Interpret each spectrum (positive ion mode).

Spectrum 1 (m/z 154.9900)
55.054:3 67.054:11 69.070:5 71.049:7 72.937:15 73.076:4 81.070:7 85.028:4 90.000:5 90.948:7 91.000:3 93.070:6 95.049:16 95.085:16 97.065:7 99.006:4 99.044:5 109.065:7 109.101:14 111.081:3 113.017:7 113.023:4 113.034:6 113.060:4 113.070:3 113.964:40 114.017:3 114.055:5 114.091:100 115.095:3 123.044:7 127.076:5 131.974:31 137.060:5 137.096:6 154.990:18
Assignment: Probably not a sample metabolite as such: iron adduct ion, FeC4H7N2O+. This scan alone may not settle the call. (p = 0.94). It comes off at 5.9 min.

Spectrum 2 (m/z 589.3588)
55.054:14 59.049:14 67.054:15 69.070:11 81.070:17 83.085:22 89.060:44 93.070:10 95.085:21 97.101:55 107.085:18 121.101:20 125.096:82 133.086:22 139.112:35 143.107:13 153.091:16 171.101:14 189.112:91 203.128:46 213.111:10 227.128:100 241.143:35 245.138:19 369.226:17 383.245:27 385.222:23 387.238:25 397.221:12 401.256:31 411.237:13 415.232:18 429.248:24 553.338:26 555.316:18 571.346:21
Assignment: Ion formula probably C30H53O11+. It comes off at 5.9 min.
Annotated peaks: m/z 571.346 C30H51O10+ | m/z 555.316 C29H47O10+ | m/z 553.338 C30H49O9+ | m/z 429.248 C22H37O8+ | m/z 415.232 C21H35O8+ | m/z 411.237 C22H35O7+ | m/z 397.221 C21H33O7+ | m/z 387.238 C20H35O7+ | m/z 385.222 C20H33O7+ | m/z 369.226 C20H33O6+ | m/z 245.138 C12H21O5+ | m/z 241.143 C13H21O4+ | m/z 227.128 C12H19O4+ | m/z 213.111 C11H17O4+ | m/z 203.128 C10H19O4+ | m/z 189.112 C9H17O4+ | m/z 171.101 C9H15O3+ | m/z 153.091 C9H13O2+ | m/z 143.107 C8H15O2+ | m/z 139.112 C9H15O+ | m/z 133.086 C6H13O3+ | m/z 125.096 C8H13O+ | m/z 121.101 C9H13+ | m/z 107.085 C8H11+ | m/z 97.101 C7H13+ | m/z 95.085 C7H11+ | m/z 93.070 C7H9+ | m/z 89.060 C4H9O2+ | m/z 83.085 C6H11+ | m/z 81.070 C6H9+ | m/z 69.070 C5H9+ | m/z 67.054 C5H7+ | m/z 59.049 C3H7O+ | m/z 55.054 C4H7+

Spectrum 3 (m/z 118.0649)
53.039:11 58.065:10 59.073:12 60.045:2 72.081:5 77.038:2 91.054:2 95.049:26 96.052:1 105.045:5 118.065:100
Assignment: Ion formula C8H8N+; adduct and structure open. It comes off at 5.9 min.

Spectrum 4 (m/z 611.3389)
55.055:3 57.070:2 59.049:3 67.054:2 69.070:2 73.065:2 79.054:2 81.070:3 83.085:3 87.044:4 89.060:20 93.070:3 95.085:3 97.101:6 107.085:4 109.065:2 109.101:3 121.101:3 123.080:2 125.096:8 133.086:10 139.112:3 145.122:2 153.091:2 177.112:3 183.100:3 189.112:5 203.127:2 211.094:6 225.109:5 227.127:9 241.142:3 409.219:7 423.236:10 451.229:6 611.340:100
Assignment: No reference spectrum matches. No formula scored well. Small ions: 153.091 C9H13O2+, 145.122 C8H17O2+, 139.112 C9H15O+, 133.086 C6H13O3+, 125.096 C8H13O+, 123.080 C8H11O+, 121.101 C9H13+, 109.101 C8H13+, 109.065 C7H9O+, 107.085 C8H11+, 97.101 C7H13+, 95.085 C7H11+, 93.070 C7H9+, 89.060 C4H9O2+, 87.044 C4H7O2+, 83.085 C6H11+, 81.070 C6H9+, 79.054 C6H7+, 73.065 C4H9O+, 69.070 C5H9+, 67.054 C5H7+, 59.049 C3H7O+, 57.070 C4H9+, 55.055 C4H7+. Possible markers: 133.086 (polyethylene glycol unit), 89.060 (polyethylene glycol unit). It comes off at 5.9 min.

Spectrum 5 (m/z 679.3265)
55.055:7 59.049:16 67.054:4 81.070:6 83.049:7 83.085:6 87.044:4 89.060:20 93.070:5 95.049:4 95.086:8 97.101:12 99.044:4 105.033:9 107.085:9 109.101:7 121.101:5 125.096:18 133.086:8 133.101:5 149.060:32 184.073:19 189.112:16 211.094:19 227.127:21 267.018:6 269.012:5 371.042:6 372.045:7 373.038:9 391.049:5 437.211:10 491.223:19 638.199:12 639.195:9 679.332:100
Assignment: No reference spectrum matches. No formula scored well. Small ions: 133.101 C10H13+, 133.086 C6H13O3+, 125.096 C8H13O+, 121.101 C9H13+, 109.101 C8H13+, 107.085 C8H11+, 99.044 C5H7O2+, 97.101 C7H13+, 95.086 C7H11+, 95.049 C6H7O+, 93.070 C7H9+, 89.060 C4H9O2+, 87.044 C4H7O2+, 83.085 C6H11+, 83.049 C5H7O+, 81.070 C6H9+, 67.054 C5H7+, 59.049 C3H7O+, 55.055 C4H7+. Possible markers: 133.086 (polyethylene glycol unit), 89.060 (polyethylene glycol unit). It comes off at 6.0 min.

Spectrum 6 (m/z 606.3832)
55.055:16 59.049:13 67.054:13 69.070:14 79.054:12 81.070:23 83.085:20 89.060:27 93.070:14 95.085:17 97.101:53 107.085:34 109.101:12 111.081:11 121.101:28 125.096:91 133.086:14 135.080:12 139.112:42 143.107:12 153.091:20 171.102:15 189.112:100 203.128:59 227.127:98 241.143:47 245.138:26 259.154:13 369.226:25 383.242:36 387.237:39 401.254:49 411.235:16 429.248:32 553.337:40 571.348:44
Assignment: Ion formula probably C30H56NO11+. It comes off at 5.9 min.
Annotated peaks: m/z 571.348 C30H51O10+ | m/z 553.337 C30H49O9+ | m/z 429.248 C22H37O8+ | m/z 401.254 C21H37O7+ | m/z 387.237 C20H35O7+ | m/z 383.242 C21H35O6+ | m/z 369.226 C20H33O6+ | m/z 259.154 C13H23O5+ | m/z 245.138 C12H21O5+ | m/z 241.143 C13H21O4+ | m/z 227.127 C12H19O4+ | m/z 203.128 C10H19O4+ | m/z 189.112 C9H17O4+ | m/z 171.102 C9H15O3+ | m/z 153.091 C9H13O2+ | m/z 143.107 C8H15O2+ | m/z 139.112 C9H15O+ | m/z 135.080 C9H11O+ | m/z 133.086 C6H13O3+ | m/z 125.096 C8H13O+ | m/z 121.101 C9H13+ | m/z 111.081 C7H11O+ | m/z 109.101 C8H13+ | m/z 107.085 C8H11+ | m/z 97.101 C7H13+ | m/z 95.085 C7H11+ | m/z 93.070 C7H9+ | m/z 89.060 C4H9O2+ | m/z 83.085 C6H11+ | m/z 81.070 C6H9+ | m/z 79.054 C6H7+ | m/z 69.070 C5H9+ | m/z 67.054 C5H7+ | m/z 59.049 C3H7O+ | m/z 55.055 C4H7+

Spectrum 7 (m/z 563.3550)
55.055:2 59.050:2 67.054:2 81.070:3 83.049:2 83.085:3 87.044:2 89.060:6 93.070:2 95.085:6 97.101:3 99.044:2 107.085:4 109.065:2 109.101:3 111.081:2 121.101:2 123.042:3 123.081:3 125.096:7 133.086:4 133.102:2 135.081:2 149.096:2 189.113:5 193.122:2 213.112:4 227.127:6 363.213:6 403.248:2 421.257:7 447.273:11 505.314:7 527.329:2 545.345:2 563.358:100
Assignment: Likely formula C30H52O8 ([M+Na]+, ion C30H52NaO8+). (p = 0.82). It comes off at 5.9 min.
Annotated peaks: m/z 563.358 C30H52NaO8+ precursor | m/z 545.345 C30H50NaO7+ | m/z 505.314 C27H46NaO7+ | m/z 447.273 C24H40NaO6+ | m/z 363.213 C19H32NaO5+ | m/z 227.127 C12H19O4+ | m/z 213.112 C11H17O4+ | m/z 193.122 C12H17O2+ | m/z 189.113 C9H17O4+ | m/z 149.096 C10H13O+ | m/z 135.081 C9H11O+ | m/z 133.102 C10H13+ | m/z 125.096 C8H13O+ | m/z 123.081 C8H11O+ | m/z 123.042 C5H8NaO2+ | m/z 121.101 C9H13+ | m/z 111.081 C7H11O+ | m/z 109.101 C8H13+ | m/z 109.065 C7H9O+ | m/z 107.085 C8H11+ | m/z 99.044 C5H7O2+ | m/z 97.101 C7H13+ | m/z 95.085 C7H11+ | m/z 93.070 C7H9+ | m/z 87.044 C4H7O2+ | m/z 83.085 C6H11+ | m/z 83.049 C5H7O+ | m/z 81.070 C6H9+ | m/z 67.054 C5H7+ | m/z 59.050 C3H7O+ | m/z 55.055 C4H7+

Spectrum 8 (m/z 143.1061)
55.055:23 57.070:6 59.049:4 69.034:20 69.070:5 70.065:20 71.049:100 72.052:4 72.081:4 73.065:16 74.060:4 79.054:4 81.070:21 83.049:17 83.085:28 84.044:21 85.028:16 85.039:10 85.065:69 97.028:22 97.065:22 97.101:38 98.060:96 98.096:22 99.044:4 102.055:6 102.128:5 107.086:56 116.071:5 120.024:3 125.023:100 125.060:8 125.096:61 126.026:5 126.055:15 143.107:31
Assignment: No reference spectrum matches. No formula scored well. Losses from the precursor: H2O to 125.096, 2 H2O to 107.086, CH2O2 to 97.101, C2H4O2 to 83.085. Small ions: 125.096 C8H13O+, 98.096 C6H12N+, 98.060 C5H8NO+, 97.101 C7H13+, 97.065 C6H9O+, 85.065 C5H9O+, 85.039 C3H5N2O+, 85.028 C4H5O2+, 84.044 C4H6NO+, 83.085 C6H11+, 83.049 C5H7O+, 81.070 C6H9+, 73.065 C4H9O+, 71.049 C4H7O+, 70.065 C4H8N+, 69.070 C5H9+, 69.034 C4H5O+, 57.070 C4H9+, 55.055 C4H7+. Possible markers: 84.044 (glutamate or glutamine fragment), 70.065 (proline immonium). It comes off at 6.0 min.

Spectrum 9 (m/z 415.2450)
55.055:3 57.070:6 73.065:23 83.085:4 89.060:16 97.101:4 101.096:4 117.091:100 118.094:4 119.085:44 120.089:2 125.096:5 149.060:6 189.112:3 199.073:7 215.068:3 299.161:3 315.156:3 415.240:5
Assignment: Likely formula C18H39O8P ([M+H]+, ion C18H40O8P+). This scan alone may not settle the call. (p = 0.80). It comes off at 5.9 min.
Chance of each structure for C18H39O8P [M+H]+: bis(2-butoxyethyl) 2-(4-hydroxybutoxy)ethyl phosphate, CCCCOCCOP(=O)(OCCOCCCC)OCCOCCCCO (0.19) | none of these (0.81)
Annotated peaks: m/z 199.073 C6H16O5P+ | m/z 149.060 C9H9O2+ | m/z 125.096 C8H13O+ | m/z 119.085 C9H11+ | m/z 117.091 C6H13O2+ | m/z 101.096 C6H13O+ | m/z 97.101 C7H13+ | m/z 89.060 C4H9O2+ | m/z 73.065 C4H9O+ | m/z 57.070 C4H9+

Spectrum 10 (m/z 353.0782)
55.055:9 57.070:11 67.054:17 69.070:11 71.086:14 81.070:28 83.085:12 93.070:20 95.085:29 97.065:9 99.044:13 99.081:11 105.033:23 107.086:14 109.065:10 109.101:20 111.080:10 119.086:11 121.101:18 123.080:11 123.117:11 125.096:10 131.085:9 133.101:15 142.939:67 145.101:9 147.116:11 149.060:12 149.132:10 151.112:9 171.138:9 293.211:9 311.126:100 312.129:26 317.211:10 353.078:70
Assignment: Likely formula C18H18O5 ([M+K]+, ion C18H18KO5+). This scan alone may not settle the call. (p = 0.72). It comes off at 6.0 min.
Annotated peaks: m/z 353.078 C18H18KO5+ precursor | m/z 151.112 C10H15O+ | m/z 149.060 C9H9O2+ | m/z 147.116 C11H15+ | m/z 145.101 C11H13+ | m/z 142.939 C2KO5+ | m/z 133.101 C10H13+ | m/z 131.085 C10H11+ | m/z 125.096 C8H13O+ | m/z 123.080 C8H11O+ | m/z 121.101 C9H13+ | m/z 119.086 C9H11+ | m/z 111.080 C7H11O+ | m/z 109.101 C8H13+ | m/z 109.065 C7H9O+ | m/z 107.086 C8H11+ | m/z 105.033 C7H5O+ | m/z 99.081 C6H11O+ | m/z 99.044 C5H7O2+ | m/z 97.065 C6H9O+ | m/z 95.085 C7H11+ | m/z 93.070 C7H9+ | m/z 83.085 C6H11+ | m/z 81.070 C6H9+ | m/z 71.086 C5H11+ | m/z 69.070 C5H9+ | m/z 67.054 C5H7+ | m/z 57.070 C4H9+ | m/z 55.055 C4H7+

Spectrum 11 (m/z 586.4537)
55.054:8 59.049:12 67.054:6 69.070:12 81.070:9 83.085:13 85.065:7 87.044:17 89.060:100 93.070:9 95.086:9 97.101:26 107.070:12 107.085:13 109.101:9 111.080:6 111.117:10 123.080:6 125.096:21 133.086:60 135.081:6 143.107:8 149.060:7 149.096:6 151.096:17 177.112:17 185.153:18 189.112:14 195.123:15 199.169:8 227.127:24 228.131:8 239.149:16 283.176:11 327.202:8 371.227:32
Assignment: [M+NH4]+ of C29H60O10; a weak lead is CCCCCCCCCCCOCCOCCOCCOCCOCCOCCOCCOCCOCCO or something close to it. (p = 0.52). It comes off at 6.0 min.
Chance of each structure for C29H60O10 [M+NH4]+: CCCCCCCCCCCC(O)COCCOCCOCCOCCOCCOCCOCCOCCO (in silico) (0.11) | CCCCCCCCCCCOCCOCCOCCOCCOCCOCCOCCOCCOCCO (0.05) | none of these (0.84)
Annotated peaks: m/z 371.227 C16H35O9+ | m/z 327.202 C14H31O8+ | m/z 239.149 C10H23O6+ | m/z 227.127 C12H19O4+ | m/z 199.169 C12H23O2+ | m/z 195.123 C8H19O5+ | m/z 189.112 C9H17O4+ | m/z 185.153 C11H21O2+ | m/z 177.112 C8H17O4+ | m/z 151.096 C6H15O4+ | m/z 149.096 C10H13O+ | m/z 149.060 C9H9O2+ | m/z 143.107 C8H15O2+ | m/z 135.081 C9H11O+ | m/z 133.086 C6H13O3+ | m/z 125.096 C8H13O+ | m/z 123.080 C8H11O+ | m/z 111.117 C8H15+ | m/z 111.080 C7H11O+ | m/z 109.101 C8H13+ | m/z 107.085 C8H11+ | m/z 107.070 C4H11O3+ | m/z 97.101 C7H13+ | m/z 95.086 C7H11+ | m/z 93.070 C7H9+ | m/z 89.060 C4H9O2+ | m/z 87.044 C4H7O2+ | m/z 85.065 C5H9O+ | m/z 83.085 C6H11+ | m/z 81.070 C6H9+ | m/z 69.070 C5H9+ | m/z 67.054 C5H7+ | m/z 59.049 C3H7O+ | m/z 55.054 C4H7+

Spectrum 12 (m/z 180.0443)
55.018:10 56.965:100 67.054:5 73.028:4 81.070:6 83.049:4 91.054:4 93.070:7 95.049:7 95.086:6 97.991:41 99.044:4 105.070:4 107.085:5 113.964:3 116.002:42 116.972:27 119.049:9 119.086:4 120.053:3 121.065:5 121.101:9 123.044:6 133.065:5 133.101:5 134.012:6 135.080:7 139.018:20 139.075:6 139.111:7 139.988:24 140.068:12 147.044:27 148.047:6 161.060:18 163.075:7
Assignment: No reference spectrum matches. No formula scored well. Small ions: 67.054 C5H7+, 55.018 C3H3O+. It comes off at 5.9 min.

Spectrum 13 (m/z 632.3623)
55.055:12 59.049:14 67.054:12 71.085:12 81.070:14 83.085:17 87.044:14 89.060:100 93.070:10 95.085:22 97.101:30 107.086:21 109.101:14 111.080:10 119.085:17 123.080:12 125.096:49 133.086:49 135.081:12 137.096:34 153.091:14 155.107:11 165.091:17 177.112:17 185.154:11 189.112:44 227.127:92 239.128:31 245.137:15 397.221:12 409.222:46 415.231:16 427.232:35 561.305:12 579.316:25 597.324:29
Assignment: Ion formula probably C31H54NO12+. This ion alone may not settle the call. (p = 0.64). It comes off at 5.9 min.
Annotated peaks: m/z 579.316 C31H47O10+ | m/z 561.305 C31H45O9+ | m/z 427.232 C22H35O8+ | m/z 415.231 C21H35O8+ | m/z 409.222 C22H33O7+ | m/z 397.221 C21H33O7+ | m/z 239.128 C13H19O4+ | m/z 227.127 C12H19O4+ | m/z 189.112 C9H17O4+ | m/z 185.154 C11H21O2+ | m/z 177.112 C8H17O4+ | m/z 165.091 C10H13O2+ | m/z 155.107 C9H15O2+ | m/z 153.091 C9H13O2+ | m/z 137.096 C9H13O+ | m/z 135.081 C9H11O+ | m/z 133.086 C6H13O3+ | m/z 125.096 C8H13O+ | m/z 123.080 C8H11O+ | m/z 119.085 C9H11+ | m/z 111.080 C7H11O+ | m/z 109.101 C8H13+ | m/z 107.086 C8H11+ | m/z 97.101 C7H13+ | m/z 95.085 C7H11+ | m/z 93.070 C7H9+ | m/z 89.060 C4H9O2+ | m/z 87.044 C4H7O2+ | m/z 83.085 C6H11+ | m/z 81.070 C6H9+ | m/z 71.085 C5H11+ | m/z 67.054 C5H7+ | m/z 59.049 C3H7O+ | m/z 55.055 C4H7+

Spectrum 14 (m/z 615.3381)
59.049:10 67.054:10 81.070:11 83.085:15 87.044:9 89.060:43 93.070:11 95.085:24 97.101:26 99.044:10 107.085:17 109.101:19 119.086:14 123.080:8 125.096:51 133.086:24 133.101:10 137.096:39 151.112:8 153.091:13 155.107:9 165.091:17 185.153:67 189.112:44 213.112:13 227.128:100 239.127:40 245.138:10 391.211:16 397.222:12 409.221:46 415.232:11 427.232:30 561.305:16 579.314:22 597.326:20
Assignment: Likely formula C31H50O12 ([M+H]+, ion C31H51O12+). This scan alone may not settle the call. (p = 0.72). It comes off at 5.9 min.
Annotated peaks: m/z 597.326 C31H49O11+ | m/z 579.314 C31H47O10+ | m/z 561.305 C31H45O9+ | m/z 427.232 C22H35O8+ | m/z 415.232 C21H35O8+ | m/z 409.221 C22H33O7+ | m/z 397.222 C21H33O7+ | m/z 391.211 C22H31O6+ | m/z 245.138 C12H21O5+ | m/z 239.127 C13H19O4+ | m/z 227.128 C12H19O4+ | m/z 213.112 C11H17O4+ | m/z 189.112 C9H17O4+ | m/z 185.153 C11H21O2+ | m/z 165.091 C10H13O2+ | m/z 155.107 C9H15O2+ | m/z 153.091 C9H13O2+ | m/z 151.112 C10H15O+ | m/z 137.096 C9H13O+ | m/z 133.101 C10H13+ | m/z 133.086 C6H13O3+ | m/z 125.096 C8H13O+ | m/z 123.080 C8H11O+ | m/z 119.086 C9H11+ | m/z 109.101 C8H13+ | m/z 107.085 C8H11+ | m/z 99.044 C5H7O2+ | m/z 97.101 C7H13+ | m/z 95.085 C7H11+ | m/z 93.070 C7H9+ | m/z 89.060 C4H9O2+ | m/z 87.044 C4H7O2+ | m/z 83.085 C6H11+ | m/z 81.070 C6H9+ | m/z 67.054 C5H7+ | m/z 59.049 C3H7O+

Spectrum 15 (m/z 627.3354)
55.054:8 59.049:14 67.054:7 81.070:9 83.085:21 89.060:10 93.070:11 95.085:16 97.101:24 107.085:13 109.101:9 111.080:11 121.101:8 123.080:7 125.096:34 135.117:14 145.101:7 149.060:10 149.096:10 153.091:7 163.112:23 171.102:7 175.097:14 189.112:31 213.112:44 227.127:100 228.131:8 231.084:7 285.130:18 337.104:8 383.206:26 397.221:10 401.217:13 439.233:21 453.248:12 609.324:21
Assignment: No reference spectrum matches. Tentative formulas, best first: C32H51O12+ (95% of fragment height); C30H52NaO12+ (100% of fragment height). Assuming C32H51O12+: peaks explained: 609.324 C32H49O11+, 453.248 C24H37O8+, 439.233 C23H35O8+, 401.217 C20H33O8+, 397.221 C21H33O7+, 383.206 C20H31O7+, 227.127 C12H19O4+, 213.112 C11H17O4+, 189.112 C9H17O4+, 175.097 C8H15O4+, 171.102 C9H15O3+, 163.112 C11H15O+, 153.091 C9H13O2+, 149.096 C10H13O+, 149.060 C9H9O2+, 145.101 C11H13+, 135.117 C10H15+, 125.096 C8H13O+, 123.080 C8H11O+, 121.101 C9H13+, 111.080 C7H11O+, 109.101 C8H13+, 107.085 C8H11+, 97.101 C7H13+, 95.085 C7H11+, 93.070 C7H9+, 89.060 C4H9O2+, 83.085 C6H11+, 81.070 C6H9+, 67.054 C5H7+, 59.049 C3H7O+, 55.054 C4H7+. Losses from the precursor: H2O to 609.324. It comes off at 6.0 min.

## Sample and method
Source given for the study: built environment
Mass spectrometer: Q Exactive
Preparation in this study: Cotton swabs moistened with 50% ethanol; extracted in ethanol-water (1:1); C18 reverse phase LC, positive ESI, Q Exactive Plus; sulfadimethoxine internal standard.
Extract: 50% ethanol
Material: metal surface swab
Surface location: floor_addIfOfficeOrLab
Method: C18 positive ESI Q Exactive Plus
Setting: teaching building
Dataset: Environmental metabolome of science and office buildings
